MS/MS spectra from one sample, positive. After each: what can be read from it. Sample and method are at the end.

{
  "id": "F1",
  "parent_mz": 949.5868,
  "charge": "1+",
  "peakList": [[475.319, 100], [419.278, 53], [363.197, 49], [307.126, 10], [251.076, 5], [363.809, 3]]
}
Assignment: Tentative composition C56H87O8P2+. This scan alone may not settle the call. Retention time: 20.0 min.
Candidates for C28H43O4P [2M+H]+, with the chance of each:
  29% bis(2,4-ditert-butylphenyl) hydrogen phosphate, CC(C)(C)c1ccc(OP(=O)(O)Oc2ccc(C(C)(C)C)cc2C(C)(C)C)c(C(C)(C)C)c1
  3% bis(2,6-ditert-butylphenyl) hydrogen phosphate, CC(C)(C)c1cccc(C(C)(C)C)c1OP(=O)(O)Oc1c(C(C)(C)C)cccc1C(C)(C)C
  68% other

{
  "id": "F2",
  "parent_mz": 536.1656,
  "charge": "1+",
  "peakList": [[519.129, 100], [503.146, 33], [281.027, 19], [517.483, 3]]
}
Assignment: Likely siloxane background ion. This scan alone may not settle the call. Retention time: 20.4 min.

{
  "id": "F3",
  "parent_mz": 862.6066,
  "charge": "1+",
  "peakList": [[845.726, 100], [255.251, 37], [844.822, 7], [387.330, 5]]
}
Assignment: Tentative composition C42H88NO16+. This scan alone may not settle the call. Some main peaks are unassigned, so the spectrum may be mixed. Retention time: 19.8 min.

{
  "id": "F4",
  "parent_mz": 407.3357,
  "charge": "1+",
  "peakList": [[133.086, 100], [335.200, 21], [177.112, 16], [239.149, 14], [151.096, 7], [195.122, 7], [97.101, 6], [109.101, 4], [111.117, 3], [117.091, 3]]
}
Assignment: C22H47O6+; most likely C22H46O6 as [M+H]+. No structure assigned. This scan alone may not settle the call. Retention time: 20.6 min.
Candidates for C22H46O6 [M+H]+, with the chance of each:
  30% Laureth-5, CCCCCCCCCCCCOCCOCCOCCOCCOCCO
  3% CCCCCCCCC(C)CCOCCOCCOCCOCCOCCO
  67% other

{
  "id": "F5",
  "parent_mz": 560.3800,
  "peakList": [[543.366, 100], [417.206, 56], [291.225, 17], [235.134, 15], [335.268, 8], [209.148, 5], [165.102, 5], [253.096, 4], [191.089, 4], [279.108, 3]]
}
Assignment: Tentative composition C29H54NO9+. This scan alone may not settle the call. Some main peaks are unassigned, so the spectrum may be mixed. Retention time: 20.0 min.

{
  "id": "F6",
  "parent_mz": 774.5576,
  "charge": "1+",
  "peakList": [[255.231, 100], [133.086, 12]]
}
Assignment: Main product ions: 255.231 C16H31O2+, 133.086 C6H13O3+. [M+NH4]+ of C38H76O14; a weak lead is CCCCCCCCCCCCCC(=O)OCCOCCOCCOCCOCCOCCOCCOCCOCCOCCOCCOCCO or something close to it. Retention time: 20.1 min.
Candidates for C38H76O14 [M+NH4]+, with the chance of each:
  33% CCCCCCCCCCCCCC(=O)OCCOCCOCCOCCOCCOCCOCCOCCOCCOCCOCCOCCO
  67% other

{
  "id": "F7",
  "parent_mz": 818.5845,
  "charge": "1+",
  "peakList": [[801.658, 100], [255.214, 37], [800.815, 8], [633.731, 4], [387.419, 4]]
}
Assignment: The ion is C40H84NO15+. This scan alone may not settle the call. Some main peaks are unassigned, so the spectrum may be mixed. Retention time: 19.9 min.

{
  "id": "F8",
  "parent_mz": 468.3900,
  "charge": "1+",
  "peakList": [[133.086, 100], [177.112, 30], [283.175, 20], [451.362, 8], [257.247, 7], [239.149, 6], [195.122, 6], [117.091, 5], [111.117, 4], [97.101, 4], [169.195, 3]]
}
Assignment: Peaks explained: 451.362 C24H51O7+, 283.175 C12H27O7+. [M+NH4]+ of C24H50O7; a weak lead is Hexaethylene glycol monododecyl ether, CCCCCCCCCCCCOCCOCCOCCOCCOCCOCCO or something close to it. Retention time: 20.1 min.
Candidates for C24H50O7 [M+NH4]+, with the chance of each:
  34% Hexaethylene glycol monododecyl ether, CCCCCCCCCCCCOCCOCCOCCOCCOCCOCCO
  66% other

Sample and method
Organism: Homo sapiens
Instrument: LTQ Orbitrap Velos
Preparation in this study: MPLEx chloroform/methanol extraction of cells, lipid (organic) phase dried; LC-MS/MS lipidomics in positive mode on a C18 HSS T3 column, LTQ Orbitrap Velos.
Run details: material: primary lung fibroblasts; time: 24 h; treatment: icMERS-CoV infection; method: lipidomics LC-MS/MS, HSST3 column, positive mode
Study: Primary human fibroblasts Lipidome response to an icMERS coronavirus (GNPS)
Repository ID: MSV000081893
